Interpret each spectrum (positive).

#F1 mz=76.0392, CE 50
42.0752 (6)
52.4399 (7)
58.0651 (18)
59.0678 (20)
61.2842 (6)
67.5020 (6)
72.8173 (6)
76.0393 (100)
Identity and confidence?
Best ion formula, uncertain: C2H6NO2+. Possibly formed in the source. Eluted at 583 s.

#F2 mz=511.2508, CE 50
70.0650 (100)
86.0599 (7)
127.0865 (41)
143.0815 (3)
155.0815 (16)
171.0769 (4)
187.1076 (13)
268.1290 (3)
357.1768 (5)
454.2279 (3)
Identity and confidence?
Tentatively CC(NC(=O)C1CCCN1C(=O)CNC(=O)C1CC(O)CN1C(=O)C1CCCN1C(=O)CN)C(=O)O or a related isomer (C22H34N6O8, [M+H]+). Class: Polypeptides. Eluted at 585 s.
Fragment ions: 357.1768 C15H25N4O6+; 187.1076 C8H15N2O3+; 155.0815 C7H11N2O2+; 127.0865 C6H11N2O+; 86.0599 C4H8NO+; 70.0650 C4H8N+
Structure candidates for C22H34N6O8 [M+H]+, most likely first: CC(NC(=O)C1CCCN1C(=O)CNC(=O)C1CC(O)CN1C(=O)C1CCCN1C(=O)CN)C(=O)O: 0.54; something else: 0.46

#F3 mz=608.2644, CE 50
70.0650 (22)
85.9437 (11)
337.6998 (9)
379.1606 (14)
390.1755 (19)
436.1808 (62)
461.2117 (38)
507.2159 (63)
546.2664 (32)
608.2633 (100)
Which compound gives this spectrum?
Ion C24H39N7NaO10+, likely [M+Na]+ of C24H39N7O10; structure open. Eluted at 630 s.
Fragment ions: 608.2633 C24H39N7NaO10+ precursor; 507.2159 C20H32N6NaO8+; 436.1808 C17H27N5NaO7+; 70.0650 C4H8N+

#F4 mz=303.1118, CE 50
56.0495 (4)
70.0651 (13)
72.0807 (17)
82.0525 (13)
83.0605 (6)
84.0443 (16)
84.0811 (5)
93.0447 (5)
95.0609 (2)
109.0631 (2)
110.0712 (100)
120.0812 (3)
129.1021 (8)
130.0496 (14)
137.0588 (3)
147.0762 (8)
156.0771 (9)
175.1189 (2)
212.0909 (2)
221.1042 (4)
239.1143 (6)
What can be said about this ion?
Best ion formula, uncertain: C11H19N4O4S+. The spectrum may be mixed. Eluted at 586 s.
Fragment ions: 239.1143 C10H15N4O3+ loss of CH4OS; 156.0771 C6H10N3O2+; 147.0762 C5H11N2O3+; 130.0496 C5H8NO3+; 129.1021 C6H13N2O+; 110.0712 C5H8N3+; 93.0447 C5H5N2+; 84.0811 C5H10N+; 84.0443 C4H6NO+; 83.0605 C4H7N2+; 72.0807 C4H10N+; 70.0651 C4H8N+

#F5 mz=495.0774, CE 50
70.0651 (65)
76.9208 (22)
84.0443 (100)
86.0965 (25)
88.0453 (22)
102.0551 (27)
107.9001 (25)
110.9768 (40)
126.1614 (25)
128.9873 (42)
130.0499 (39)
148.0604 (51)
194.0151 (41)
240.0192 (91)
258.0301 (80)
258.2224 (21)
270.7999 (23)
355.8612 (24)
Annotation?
By mass alone: 148.0604 C5H10NO4+, 130.0499 C5H8NO3+, 102.0551 C4H8NO2+, 86.0965 C5H12N+, 84.0443 C4H6NO+, 70.0651 C4H8N+. No confident formula. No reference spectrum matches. Eluted at 654 s.

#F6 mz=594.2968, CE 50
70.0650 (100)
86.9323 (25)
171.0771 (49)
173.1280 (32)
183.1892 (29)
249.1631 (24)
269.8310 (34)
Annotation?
By mass alone: 173.1280 C8H17N2O2+, 70.0650 C4H8N+. No confident formula. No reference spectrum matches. Eluted at 601 s.

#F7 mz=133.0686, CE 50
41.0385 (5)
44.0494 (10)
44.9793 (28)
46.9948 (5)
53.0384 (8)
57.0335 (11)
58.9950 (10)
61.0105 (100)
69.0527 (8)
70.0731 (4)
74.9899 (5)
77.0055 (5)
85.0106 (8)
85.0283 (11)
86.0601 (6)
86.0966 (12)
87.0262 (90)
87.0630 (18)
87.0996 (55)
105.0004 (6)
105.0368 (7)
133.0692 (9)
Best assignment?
Ion formula C5H10NO3+; adduct and structure open. The selected precursor is its M+1 isotope peak. The spectrum may be mixed. Eluted at 556 s.

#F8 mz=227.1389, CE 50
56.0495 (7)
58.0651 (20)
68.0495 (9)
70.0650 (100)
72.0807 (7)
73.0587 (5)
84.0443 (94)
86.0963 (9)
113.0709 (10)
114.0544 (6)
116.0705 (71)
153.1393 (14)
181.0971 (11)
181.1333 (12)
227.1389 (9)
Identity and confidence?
Ion C11H19N2O3+, likely [M+H]+ of C11H18N2O3; structure open. Class: Carboxylic acids and derivatives. The spectrum may be mixed. Eluted at 640 s.
Fragment ions: 227.1389 C11H19N2O3+ precursor; 181.1333 C10H17N2O+ loss of CH2O2; 181.0971 C9H13N2O2+ loss of C2H6O; 153.1393 C9H17N2+ loss of C2H2O3; 116.0705 C5H10NO2+; 114.0544 C5H8NO2+; 113.0709 C5H9N2O+; 86.0963 C5H12N+; 84.0443 C4H6NO+; 72.0807 C4H10N+; 70.0650 C4H8N+; 68.0495 C4H6N+; 58.0651 C3H8N+; 56.0495 C3H6N+

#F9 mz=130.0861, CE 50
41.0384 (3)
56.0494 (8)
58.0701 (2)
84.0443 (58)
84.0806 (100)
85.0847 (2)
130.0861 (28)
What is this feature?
Tentatively Pipecolic acid, O=C(O)C1CCCCN1 (C6H11NO2, [M+H]+). Class: Carboxylic acids and derivatives. The spectrum may be mixed. Eluted at 625 s.
Fragment ions: 130.0861 C6H12NO2+ precursor; 84.0806 C5H10N+ loss of CH2O2; 84.0443 C4H6NO+ loss of C2H6O; 56.0494 C3H6N+ loss of C3H6O2
Structure candidates for C6H11NO2 [M+H]+, most likely first: Pipecolic acid, O=C(O)C1CCCCN1: 0.70; something else: 0.30

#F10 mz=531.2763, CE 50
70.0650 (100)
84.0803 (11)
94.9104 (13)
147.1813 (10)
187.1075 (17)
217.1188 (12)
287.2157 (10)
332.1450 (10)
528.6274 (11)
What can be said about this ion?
By mass alone: 84.0803 C5H10N+, 70.0650 C4H8N+. No confident formula. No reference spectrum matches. Eluted at 547 s.

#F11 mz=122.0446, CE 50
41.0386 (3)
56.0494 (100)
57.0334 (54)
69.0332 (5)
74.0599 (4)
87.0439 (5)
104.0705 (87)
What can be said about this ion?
Best ion formula, uncertain: C3H8NO4+. The spectrum may be mixed. Eluted at 542 s.

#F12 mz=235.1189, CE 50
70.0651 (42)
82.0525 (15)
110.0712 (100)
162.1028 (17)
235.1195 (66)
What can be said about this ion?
[M+H]+ of C11H14N4O2, probably Cyclo(his-pro), O=C1C(Cc2cnc[nH]2)N=C(O)C2CCCN12. Class: Carboxylic acids and derivatives. Eluted at 683 s.
Fragment ions: 235.1195 C11H15N4O2+ precursor; 162.1028 C9H12N3+ loss of C2H3NO2; 110.0712 C5H8N3+ histidine immonium; 70.0651 C4H8N+ pyrrolinium (proline/pyrrolidine immonium)
Structure candidates for C11H14N4O2 [M+H]+, most likely first: Cyclo(his-pro), O=C1C(Cc2cnc[nH]2)N=C(O)C2CCCN12: 0.86; something else: 0.14

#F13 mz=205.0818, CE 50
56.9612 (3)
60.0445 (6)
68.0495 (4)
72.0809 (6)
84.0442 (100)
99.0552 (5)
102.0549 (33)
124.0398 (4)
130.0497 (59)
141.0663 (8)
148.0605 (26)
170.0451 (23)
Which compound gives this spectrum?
Tentatively glycyl-glutamate, NCC(=O)NC(CCC(=O)O)C(=O)O or a related isomer (C7H12N2O5, [M+H]+). Class: Carboxylic acids and derivatives. Eluted at 713 s.
Fragment ions: 170.0451 C7H8NO4+ loss of H2O + NH3; 148.0605 C5H10NO4+ loss of C2H3NO; 141.0663 C6H9N2O2+ loss of CH2O2 + H2O; 130.0497 C5H8NO3+ loss of C2H5NO2; 124.0398 C6H6NO2+ loss of CH7NO3; 102.0549 C4H8NO2+; 99.0552 C4H7N2O+; 84.0442 C4H6NO+; 72.0809 C4H10N+; 60.0445 C2H6NO+
Structure candidates for C7H12N2O5 [M+H]+, most likely first: glycyl-glutamate, NCC(=O)NC(CCC(=O)O)C(=O)O: 0.69; something else: 0.31

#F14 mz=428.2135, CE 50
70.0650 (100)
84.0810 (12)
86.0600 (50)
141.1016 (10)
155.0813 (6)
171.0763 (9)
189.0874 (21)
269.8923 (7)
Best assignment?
Ion C18H30N5O7+, likely [M+H]+ of C18H29N5O7; structure open. Class: Polypeptides. Eluted at 556 s.
Fragment ions: 189.0874 C7H13N2O4+; 171.0763 C7H11N2O3+; 155.0813 C7H11N2O2+; 141.1016 C7H13N2O+; 86.0600 C4H8NO+; 84.0810 C5H10N+; 70.0650 C4H8N+

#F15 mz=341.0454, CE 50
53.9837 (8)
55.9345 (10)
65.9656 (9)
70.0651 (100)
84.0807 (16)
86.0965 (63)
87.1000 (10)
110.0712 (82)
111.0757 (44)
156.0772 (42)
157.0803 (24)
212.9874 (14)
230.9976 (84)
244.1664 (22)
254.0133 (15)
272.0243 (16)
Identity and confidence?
By mass alone: 110.0712 C5H8N3+, 86.0965 C5H12N+, 84.0807 C5H10N+, 70.0651 C4H8N+. No confident formula. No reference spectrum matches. The spectrum may be mixed. Eluted at 609 s.

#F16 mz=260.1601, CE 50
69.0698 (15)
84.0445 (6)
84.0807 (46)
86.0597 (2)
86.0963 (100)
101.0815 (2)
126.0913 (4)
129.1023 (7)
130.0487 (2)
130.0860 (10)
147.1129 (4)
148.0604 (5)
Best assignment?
Ion C11H22N3O4+, likely [M+H]+ of C11H21N3O4; structure open. Eluted at 550 s.
Fragment ions: 148.0604 C5H10NO4+; 130.0860 C6H12NO2+; 129.1023 C6H13N2O+; 86.0963 C5H12N+; 84.0807 C5H10N+; 84.0445 C4H6NO+; 69.0698 C5H9+

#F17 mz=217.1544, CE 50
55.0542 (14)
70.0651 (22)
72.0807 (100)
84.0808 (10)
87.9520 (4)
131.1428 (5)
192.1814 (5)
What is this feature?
Ion C10H21N2O3+, likely [M+H]+ of C10H20N2O3; structure open. Eluted at 658 s.
Fragment ions: 131.1428 C8H19O+ loss of C2H2N2O2; 84.0808 C5H10N+; 72.0807 C4H10N+; 70.0651 C4H8N+; 55.0542 C4H7+
Structure candidates for C10H20N2O3 [M+H]+, most likely first: Valylvaline, CC(C)C(N)C(=O)NC(C(=O)O)C(C)C: 0.13; something else: 0.87

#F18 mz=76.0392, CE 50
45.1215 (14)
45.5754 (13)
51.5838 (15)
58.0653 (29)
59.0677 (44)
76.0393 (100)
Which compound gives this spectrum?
Best ion formula, uncertain: C2H6NO2+. Eluted at 613 s.

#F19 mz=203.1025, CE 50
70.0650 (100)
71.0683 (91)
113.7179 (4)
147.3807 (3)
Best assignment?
Ion formula C8H15N2O4+; adduct and structure open. Class: Carboxylic acids and derivatives. Eluted at 609 s.
Fragment ions: 70.0650 C4H8N+

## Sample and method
Organism: Escherichia coli
Mass spectrometer: Thermo Orbitrap Exploris 240
Time: 2 h
Strain: clinical isolate
Dose: 4x MIC
Material: culture supernatant
Title: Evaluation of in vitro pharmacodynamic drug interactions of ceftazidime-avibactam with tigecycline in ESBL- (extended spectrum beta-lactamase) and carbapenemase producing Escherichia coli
